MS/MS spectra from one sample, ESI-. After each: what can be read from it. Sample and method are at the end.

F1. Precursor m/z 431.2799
329.2851 313 [C23H37O-]; 359.2957 370 [C24H39O2- loss of C2O3]; 363.2908 75; 431.2783 999 [C26H39O5- precursor]
Annotation?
Ion formula probably C26H39O5-. (p = 0.67).

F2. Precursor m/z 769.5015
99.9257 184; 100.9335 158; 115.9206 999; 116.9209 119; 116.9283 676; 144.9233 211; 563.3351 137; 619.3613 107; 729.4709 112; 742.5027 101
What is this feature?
Ion formula C42H74O10P-; adduct and structure open. This scan alone may not settle the call. Some main peaks are unassigned, so the spectrum may be mixed.

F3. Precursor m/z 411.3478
349.3477 245 [C24H45O- loss of CH2O3]; 393.3374 62 [C25H45O3- loss of H2O]; 411.3482 999 [C25H47O4- precursor]
Annotation?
Ion formula C25H47O4-; adduct and structure open. (p = 1.00).
